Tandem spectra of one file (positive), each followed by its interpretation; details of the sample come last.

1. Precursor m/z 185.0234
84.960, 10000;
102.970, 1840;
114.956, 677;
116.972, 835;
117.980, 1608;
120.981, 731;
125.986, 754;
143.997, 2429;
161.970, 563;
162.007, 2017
Probably not a sample metabolite as such: calcium adduct ion, CaC5H9N2O3+. tR 184 s.

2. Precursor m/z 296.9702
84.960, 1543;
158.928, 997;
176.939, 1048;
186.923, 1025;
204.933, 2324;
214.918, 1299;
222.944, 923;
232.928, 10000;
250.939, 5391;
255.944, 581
Reads as inorganic or metal-containing ion. tR 185 s.

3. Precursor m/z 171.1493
72.045, 4736 = C3H6NO+ (loss of C6H13N);
88.953, 8560;
89.071, 7827 = C3H9N2O+ (loss of C6H10);
100.112, 10000 = C6H14N+ (loss of C3H5NO);
113.107, 1945 = C6H13N2+ (loss of C3H6O);
130.061, 6909;
130.966, 2455;
142.146, 7681;
148.977, 5181;
171.149, 9814 = C9H19N2O+ (precursor)
C9H19N2O+; most likely C9H18N2O as [M+H]+. No structure assigned. tR 185 s.
Structure candidates for C9H18N2O [M+H]+, most likely first: 0.32 3-Cyclohexyl-1,1-dimethylurea, CN(C)C(=O)NC1CCCCC1; 0.04 1-Cyclohexyl-3-ethylurea, CCNC(=O)NC1CCCCC1; 0.64 other

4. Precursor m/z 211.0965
80.948, 740;
88.953, 1293;
105.034, 5527 = C7H5O+ benzoyl;
106.037, 530;
111.044, 421 = C6H7O2+ (loss of C5H8O2);
147.989, 508;
149.060, 10000 = C9H9O2+ (*CCOC(=O)c1ccccc1);
150.063, 1221;
152.007, 465;
168.077, 1558
Likely 2-(2-Hydroxyethoxy)ethyl benzoate, O=C(OCCOCCO)c1ccccc1 (C11H14O4, [M+H]+). tR 187 s.
Structure candidates for C11H14O4 [M+H]+, most likely first: 0.73 2-(2-Hydroxyethoxy)ethyl benzoate, O=C(OCCOCCO)c1ccccc1; 0.27 other

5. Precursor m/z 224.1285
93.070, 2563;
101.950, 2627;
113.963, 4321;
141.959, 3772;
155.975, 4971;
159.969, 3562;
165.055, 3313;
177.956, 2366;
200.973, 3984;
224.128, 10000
Best ion formula, uncertain: C12H18NO3+. This scan alone may not settle the call. Some main peaks are unassigned, so the spectrum may be mixed. tR 188 s.

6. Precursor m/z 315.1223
105.034, 1460 = C7H5O+ benzoyl;
149.060, 10000 = C9H9O2+ (*CCOC(=O)c1ccccc1);
150.063, 1053
Likely Diethylene glycol dibenzoate, O=C(OCCOCCOC(=O)c1ccccc1)c1ccccc1 (C18H18O5, [M+H]+). tR 189 s.
Structure candidates for C18H18O5 [M+H]+, most likely first: 0.84 Diethylene glycol dibenzoate, O=C(OCCOCCOC(=O)c1ccccc1)c1ccccc1; 0.16 other

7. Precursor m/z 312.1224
156.012, 1121;
156.076, 1447;
192.911, 475;
248.901, 988;
266.081, 10000 = C16H12NO3+ (loss of C2H6O);
266.911, 517;
267.085, 1787;
284.091, 7510 = C16H14NO4+ (loss of C2H4);
285.095, 1256;
312.121, 1063 = C18H18NO4+ (precursor)
C18H18NO4+; most likely C18H17NO4 as [M+H]+. No structure assigned. This scan alone may not settle the call. tR 190 s.

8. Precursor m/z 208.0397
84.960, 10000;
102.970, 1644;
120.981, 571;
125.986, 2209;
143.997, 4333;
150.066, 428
Probably not a sample metabolite as such: calcium adduct ion, CaC7H10N3O2+. tR 193 s.

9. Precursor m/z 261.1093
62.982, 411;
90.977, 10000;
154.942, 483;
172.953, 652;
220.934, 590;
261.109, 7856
Reads as inorganic or metal-containing ion. tR 194 s.

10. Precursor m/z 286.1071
268.097, 10000 = C16H14NO3+ (loss of H2O);
269.100, 1862;
286.107, 4448 = C16H16NO4+ (precursor)
Likely Coumarin 343, O=C(O)c1cc2cc3c4c(c2oc1=O)CCCN4CCC3 (C16H15NO4, [M+H]+). tR 198 s.
Structure candidates for C16H15NO4 [M+H]+, most likely first: 0.82 Coumarin 343, O=C(O)c1cc2cc3c4c(c2oc1=O)CCCN4CCC3; 0.18 other

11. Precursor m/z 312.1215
156.012, 848;
156.077, 858;
248.900, 945;
266.081, 10000 = C16H12NO3+ (loss of C2H6O);
267.084, 1975;
284.091, 6753 = C16H14NO4+ (loss of C2H4);
285.095, 1328
C18H18NO4+; most likely C18H17NO4 as [M+H]+. No structure assigned. This scan alone may not settle the call. tR 200 s.

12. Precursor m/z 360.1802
59.061, 488;
60.081, 1294;
90.977, 540;
105.034, 3879 = C7H5O+;
149.060, 412 = C9H9O2+;
163.076, 10000 = C10H11O2+ (loss of C10H15NO3);
164.079, 1178;
268.097, 519;
314.102, 983;
332.113, 515
Tentatively Di(propylene glycol) dibenzoate, CC(COCC(C)OC(=O)c1ccccc1)OC(=O)c1ccccc1 (C20H22O5, [M+NH4]+). Class: Benzene and substituted derivatives. tR 201 s.
Structure candidates for C20H22O5 [M+NH4]+, most likely first: 0.61 Di(propylene glycol) dibenzoate, CC(COCC(C)OC(=O)c1ccccc1)OC(=O)c1ccccc1; 0.14 2-(2-benzoyloxypropoxy)propyl benzoate, CC(COC(=O)c1ccccc1)OCC(C)OC(=O)c1ccccc1; 0.06 2-(1-benzoyloxypropan-2-yloxy)propyl benzoate, CC(COC(=O)c1ccccc1)OC(C)COC(=O)c1ccccc1; 0.04 3-(3-benzoyloxypropoxy)propyl benzoate, O=C(OCCCOCCCOC(=O)c1ccccc1)c1ccccc1; 0.15 other

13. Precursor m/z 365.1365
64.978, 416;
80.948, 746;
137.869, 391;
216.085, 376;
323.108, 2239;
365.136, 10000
Best ion formula, uncertain: C20H22NaO5+. This scan alone may not settle the call. tR 203 s.

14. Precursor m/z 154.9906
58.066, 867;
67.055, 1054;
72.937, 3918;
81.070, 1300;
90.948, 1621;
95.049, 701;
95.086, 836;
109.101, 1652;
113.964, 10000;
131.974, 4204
Probably not a sample metabolite as such: iron adduct ion, FeC4H7N2O+. tR 203 s.

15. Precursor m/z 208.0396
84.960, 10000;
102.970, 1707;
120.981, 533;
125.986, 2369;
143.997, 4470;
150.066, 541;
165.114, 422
Probably not a sample metabolite as such: calcium adduct ion, CaC7H10N3O2+. tR 204 s.

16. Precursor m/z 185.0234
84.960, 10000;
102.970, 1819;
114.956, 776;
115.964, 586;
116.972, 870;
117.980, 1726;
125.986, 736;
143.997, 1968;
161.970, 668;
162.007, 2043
Probably not a sample metabolite as such: calcium adduct ion, CaC5H9N2O3+. tR 207 s.

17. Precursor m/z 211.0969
80.948, 999;
88.953, 1636;
95.086, 440 = C7H11+ (loss of C4H4O4);
105.034, 5933 = C7H5O+ benzoyl;
106.963, 418;
129.979, 410;
147.990, 753;
149.060, 10000 = C9H9O2+ (*CCOC(=O)c1ccccc1);
150.063, 1455;
168.077, 2214
Likely 2-(2-Hydroxyethoxy)ethyl benzoate, O=C(OCCOCCO)c1ccccc1 (C11H14O4, [M+H]+). Class: Benzene and substituted derivatives. tR 207 s.
Structure candidates for C11H14O4 [M+H]+, most likely first: 0.73 2-(2-Hydroxyethoxy)ethyl benzoate, O=C(OCCOCCO)c1ccccc1; 0.27 other

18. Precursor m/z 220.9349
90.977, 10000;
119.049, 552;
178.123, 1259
Reads as inorganic or metal-containing ion. This scan alone may not settle the call. tR 209 s.

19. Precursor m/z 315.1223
105.034, 1580 = C7H5O+ benzoyl;
149.060, 10000 = C9H9O2+ (*CCOC(=O)c1ccccc1);
150.063, 1064
Likely Diethylene glycol dibenzoate, O=C(OCCOCCOC(=O)c1ccccc1)c1ccccc1 (C18H18O5, [M+H]+). tR 210 s.
Structure candidates for C18H18O5 [M+H]+, most likely first: 0.84 Diethylene glycol dibenzoate, O=C(OCCOCCOC(=O)c1ccccc1)c1ccccc1; 0.16 other

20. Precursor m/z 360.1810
90.977, 485;
105.034, 4165 = C7H5O+;
149.060, 492 = C9H9O2+;
163.076, 10000 = C10H11O2+ (loss of C10H15NO3);
164.079, 1196
Tentatively Di(propylene glycol) dibenzoate, CC(COCC(C)OC(=O)c1ccccc1)OC(=O)c1ccccc1 (C20H22O5, [M+NH4]+). tR 211 s.
Structure candidates for C20H22O5 [M+NH4]+, most likely first: 0.63 Di(propylene glycol) dibenzoate, CC(COCC(C)OC(=O)c1ccccc1)OC(=O)c1ccccc1; 0.14 2-(2-benzoyloxypropoxy)propyl benzoate, CC(COC(=O)c1ccccc1)OCC(C)OC(=O)c1ccccc1; 0.06 2-(1-benzoyloxypropan-2-yloxy)propyl benzoate, CC(COC(=O)c1ccccc1)OC(C)COC(=O)c1ccccc1; 0.04 3-(3-benzoyloxypropoxy)propyl benzoate, O=C(OCCCOCCCOC(=O)c1ccccc1)c1ccccc1; 0.13 other

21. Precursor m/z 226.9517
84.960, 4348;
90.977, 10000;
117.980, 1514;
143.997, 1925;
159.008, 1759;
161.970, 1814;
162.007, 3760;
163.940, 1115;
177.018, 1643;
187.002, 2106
Probably not a sample metabolite as such: salt cluster ion, C3HO4F3Na3+. tR 213 s.

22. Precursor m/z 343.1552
89.060, 414;
105.034, 5947 = C7H5O+;
106.037, 434;
163.075, 10000 = C10H11O2+ (loss of C10H12O3);
164.079, 1064;
292.085, 422
Tentatively Di(propylene glycol) dibenzoate, CC(COCC(C)OC(=O)c1ccccc1)OC(=O)c1ccccc1 (C20H22O5, [M+H]+). tR 222 s.
Structure candidates for C20H22O5 [M+H]+, most likely first: 0.61 Di(propylene glycol) dibenzoate, CC(COCC(C)OC(=O)c1ccccc1)OC(=O)c1ccccc1; 0.11 2-(2-benzoyloxypropoxy)propyl benzoate, CC(COC(=O)c1ccccc1)OCC(C)OC(=O)c1ccccc1; 0.10 3-(3-benzoyloxypropoxy)propyl benzoate, O=C(OCCCOCCCOC(=O)c1ccccc1)c1ccccc1; 0.09 2-(1-benzoyloxypropan-2-yloxy)propyl benzoate, CC(COC(=O)c1ccccc1)OC(C)COC(=O)c1ccccc1; 0.09 other

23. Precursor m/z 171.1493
72.045, 3513 = C3H6NO+ (loss of C6H13N);
83.086, 1199 = C6H11+ (loss of C3H8N2O);
88.953, 5708;
89.071, 6162 = C3H9N2O+ (loss of C6H10);
100.112, 6938 = C6H14N+ (loss of C3H5NO);
113.107, 1113 = C6H13N2+ (loss of C3H6O);
130.061, 10000;
142.147, 4268;
148.977, 2668;
171.149, 8423 = C9H19N2O+ (precursor)
C9H19N2O+; most likely C9H18N2O as [M+H]+. No structure assigned. tR 224 s.

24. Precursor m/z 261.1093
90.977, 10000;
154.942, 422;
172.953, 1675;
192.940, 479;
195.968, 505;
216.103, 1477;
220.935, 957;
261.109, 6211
The ion is C13H18NaO4+. Another ion of the same compound would help confirm this. Some main peaks are unassigned, so the spectrum may be mixed. tR 224 s.

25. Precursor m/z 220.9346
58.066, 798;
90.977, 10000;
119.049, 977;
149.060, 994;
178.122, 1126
Reads as inorganic or metal-containing ion. This scan alone may not settle the call. tR 224 s.

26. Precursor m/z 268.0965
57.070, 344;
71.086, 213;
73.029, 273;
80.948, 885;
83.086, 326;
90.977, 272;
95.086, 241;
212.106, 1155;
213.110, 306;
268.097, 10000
Best ion formula, uncertain: C16H14NO3+. tR 226 s.

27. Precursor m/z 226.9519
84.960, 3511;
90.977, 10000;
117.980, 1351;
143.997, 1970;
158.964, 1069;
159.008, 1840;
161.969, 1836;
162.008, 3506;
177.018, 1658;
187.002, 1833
Probably not a sample metabolite as such: salt cluster ion, C3HO4F3Na3+. tR 227 s.

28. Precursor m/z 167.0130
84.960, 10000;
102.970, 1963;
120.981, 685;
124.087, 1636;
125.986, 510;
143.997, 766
Reads as inorganic or metal-containing ion. tR 229 s.

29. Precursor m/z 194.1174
58.066, 864 = C3H8N+ (loss of C8H8O2);
89.060, 2463;
95.049, 6025 = C6H7O+ (loss of C5H9NO);
121.028, 489 = C7H5O2+ (loss of C4H11N);
123.080, 900 = C8H11O+ (loss of C3H5NO);
133.086, 546;
135.044, 3245 = C8H7O2+ (loss of C3H9N);
149.060, 1970 = C9H9O2+ (loss of C2H7N);
167.070, 10000;
194.117, 6943 = C11H16NO2+ (precursor)
The ion is C11H16NO2+. tR 230 s.

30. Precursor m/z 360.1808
105.033, 3594 = C7H5O+;
149.060, 2020 = C9H9O2+;
163.075, 10000 = C10H11O2+ (loss of C10H15NO3);
164.079, 450;
268.095, 1747
Tentatively Di(propylene glycol) dibenzoate, CC(COCC(C)OC(=O)c1ccccc1)OC(=O)c1ccccc1 (C20H22O5, [M+NH4]+). tR 232 s.
Structure candidates for C20H22O5 [M+NH4]+, most likely first: 0.61 Di(propylene glycol) dibenzoate, CC(COCC(C)OC(=O)c1ccccc1)OC(=O)c1ccccc1; 0.14 2-(2-benzoyloxypropoxy)propyl benzoate, CC(COC(=O)c1ccccc1)OCC(C)OC(=O)c1ccccc1; 0.06 2-(1-benzoyloxypropan-2-yloxy)propyl benzoate, CC(COC(=O)c1ccccc1)OC(C)COC(=O)c1ccccc1; 0.04 3-(3-benzoyloxypropoxy)propyl benzoate, O=C(OCCCOCCCOC(=O)c1ccccc1)c1ccccc1; 0.15 other

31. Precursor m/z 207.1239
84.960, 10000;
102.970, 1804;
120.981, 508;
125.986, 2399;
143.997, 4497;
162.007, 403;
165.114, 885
Best ion formula, uncertain: C10H15N4O+. The call may need more than this one scan. Some main peaks are unassigned, so the spectrum may be mixed. tR 233 s.

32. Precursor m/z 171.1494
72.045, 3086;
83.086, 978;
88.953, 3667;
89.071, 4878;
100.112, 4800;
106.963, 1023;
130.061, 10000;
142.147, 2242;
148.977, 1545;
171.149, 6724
C9H19N2O+; most likely C9H18N2O as [M+H]+. No structure assigned. tR 234 s.

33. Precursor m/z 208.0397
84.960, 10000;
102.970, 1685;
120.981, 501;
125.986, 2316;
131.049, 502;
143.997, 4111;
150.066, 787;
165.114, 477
Probably not a sample metabolite as such: calcium adduct ion, CaC7H10N3O2+. tR 234 s.

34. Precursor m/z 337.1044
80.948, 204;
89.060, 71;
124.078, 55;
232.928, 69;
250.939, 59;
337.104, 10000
The ion is C18H18NaO5+. Another ion of the same compound would help confirm this. tR 234 s.

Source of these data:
Sample origin: Homo sapiens
MS platform: Q Exactive
Study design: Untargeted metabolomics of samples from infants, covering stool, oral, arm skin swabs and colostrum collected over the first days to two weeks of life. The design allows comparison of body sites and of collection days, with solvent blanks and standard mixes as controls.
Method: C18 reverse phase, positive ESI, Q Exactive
Extract: ethanol-water (9:1)
